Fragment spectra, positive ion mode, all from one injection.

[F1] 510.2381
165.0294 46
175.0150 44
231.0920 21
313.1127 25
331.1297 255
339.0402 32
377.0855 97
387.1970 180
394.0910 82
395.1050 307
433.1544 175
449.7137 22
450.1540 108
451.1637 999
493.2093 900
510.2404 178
Tentative composition C22H42NO8P2+. This scan alone may not settle the call. Retention time: 54 s.

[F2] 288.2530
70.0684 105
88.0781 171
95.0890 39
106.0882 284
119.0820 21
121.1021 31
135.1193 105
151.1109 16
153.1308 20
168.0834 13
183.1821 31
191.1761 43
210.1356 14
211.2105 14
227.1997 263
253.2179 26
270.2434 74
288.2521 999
Neutral losses: H2O to 270.2434. No formula scored well. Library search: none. Retention time: 55 s.

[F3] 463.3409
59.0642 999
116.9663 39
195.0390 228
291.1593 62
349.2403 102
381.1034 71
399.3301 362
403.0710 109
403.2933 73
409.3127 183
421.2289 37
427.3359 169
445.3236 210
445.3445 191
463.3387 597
Composition C28H47O5+; not identified further. This scan alone may not settle the call. Retention time: 53 s.

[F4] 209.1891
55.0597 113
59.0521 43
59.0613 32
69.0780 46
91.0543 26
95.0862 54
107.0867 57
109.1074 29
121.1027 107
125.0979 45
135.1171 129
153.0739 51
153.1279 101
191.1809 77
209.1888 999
Neutral losses: C4H8 to 153.1279. Fragments with one fitting formula: 153.1279 C10H17O+, 135.1171 C10H15+, 95.0862 C7H11+. No formula scored well. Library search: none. Retention time: 53 s.

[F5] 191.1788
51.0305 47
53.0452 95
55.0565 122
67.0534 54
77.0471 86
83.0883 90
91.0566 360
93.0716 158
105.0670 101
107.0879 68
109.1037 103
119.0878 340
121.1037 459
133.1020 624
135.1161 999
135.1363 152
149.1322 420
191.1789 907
Composition C14H23+; not identified further. This scan alone may not settle the call. Retention time: 52 s.
Peaks: 191.1789: precursor; 149.1322: C11H17+ (C3H6 lost); 135.1161: C10H15+ (C4H8 lost); 133.1020: C10H13+ (C4H10 lost); 67.0534: C5H7+

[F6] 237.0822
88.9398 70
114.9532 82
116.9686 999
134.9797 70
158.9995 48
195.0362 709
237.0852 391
Likely calcium adduct ion: CaC8H21O3S+. Retention time: 55 s.

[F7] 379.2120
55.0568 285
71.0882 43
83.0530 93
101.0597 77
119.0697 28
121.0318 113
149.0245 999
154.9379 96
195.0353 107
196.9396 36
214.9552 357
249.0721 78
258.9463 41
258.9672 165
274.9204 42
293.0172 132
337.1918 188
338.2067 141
Tentative composition C21H31O6+. This scan alone may not settle the call. Retention time: 56 s.

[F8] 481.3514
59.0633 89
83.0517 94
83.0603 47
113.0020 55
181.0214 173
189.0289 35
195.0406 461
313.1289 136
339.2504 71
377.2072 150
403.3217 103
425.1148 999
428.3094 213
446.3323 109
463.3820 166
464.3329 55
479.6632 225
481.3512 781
Tentative composition C28H49O6+. This ion alone may not settle the call. Retention time: 53 s.

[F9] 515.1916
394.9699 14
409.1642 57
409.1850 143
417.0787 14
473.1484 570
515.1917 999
Ion C22H38NaO8P2+, likely [M+Na]+ of C22H38O8P2; structure open. This ion alone may not settle the call. Retention time: 52 s.
Peaks: 515.1917: precursor; 473.1484: C19H32NaO8P2+ (C3H6 lost)

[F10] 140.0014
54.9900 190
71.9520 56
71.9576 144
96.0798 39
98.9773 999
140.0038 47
Likely inorganic or metal-containing ion. Retention time: 58 s.

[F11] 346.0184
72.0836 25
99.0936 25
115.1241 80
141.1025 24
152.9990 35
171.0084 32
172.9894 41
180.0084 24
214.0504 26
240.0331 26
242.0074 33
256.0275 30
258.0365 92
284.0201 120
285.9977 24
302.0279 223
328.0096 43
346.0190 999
Likely metal adduct ion. Retention time: 55 s.

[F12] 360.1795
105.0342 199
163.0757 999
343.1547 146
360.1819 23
Tentatively Di(propylene glycol) dibenzoate, CC(COCC(C)OC(=O)c1ccccc1)OC(=O)c1ccccc1 or a related isomer (C20H22O5, [M+NH4]+). Retention time: 59 s.
Ranked candidates for C20H22O5 [M+NH4]+: Di(propylene glycol) dibenzoate, CC(COCC(C)OC(=O)c1ccccc1)OC(=O)c1ccccc1, p=40%; 3-(3-benzoyloxypropoxy)propyl benzoate, O=C(OCCCOCCCOC(=O)c1ccccc1)c1ccccc1, p=8%; 2-(2-benzoyloxypropoxy)propyl benzoate, CC(COC(=O)c1ccccc1)OCC(C)OC(=O)c1ccccc1, p=4%; 2-(1-benzoyloxypropan-2-yloxy)propyl benzoate, CC(COC(=O)c1ccccc1)OC(C)COC(=O)c1ccccc1, p=3%; none of these, p=45%
Peaks: 360.1819: precursor; 343.1547: C20H23O5+ (NH3 lost); 163.0757: C10H11O2+; 105.0342: C7H5O+

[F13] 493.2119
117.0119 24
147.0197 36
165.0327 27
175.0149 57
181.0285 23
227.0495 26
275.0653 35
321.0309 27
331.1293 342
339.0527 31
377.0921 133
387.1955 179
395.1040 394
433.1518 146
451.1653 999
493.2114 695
Tentative composition C22H39O8P2+. This ion alone may not settle the call. Retention time: 51 s.
Peaks: 493.2114: precursor; 451.1653: C19H33O8P2+ (C3H6 lost); 395.1040: C15H25O8P2+ (C7H14 lost); 377.0921: C15H23O7P2+

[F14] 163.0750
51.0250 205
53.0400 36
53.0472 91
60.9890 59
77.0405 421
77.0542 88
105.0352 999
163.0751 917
Composition C10H11O2+; not identified further. This scan alone may not settle the call. Much of the strong signal is not assigned to this ion. Retention time: 58 s.

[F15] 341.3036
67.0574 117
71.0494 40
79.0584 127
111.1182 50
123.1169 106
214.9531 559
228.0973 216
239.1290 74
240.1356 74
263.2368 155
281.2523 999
Tentative composition C21H41O3+. This scan alone may not settle the call. Retention time: 58 s.

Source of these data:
Organism or sample type: Homo sapiens
Material: plasma
Method: QTOF positive mode
Data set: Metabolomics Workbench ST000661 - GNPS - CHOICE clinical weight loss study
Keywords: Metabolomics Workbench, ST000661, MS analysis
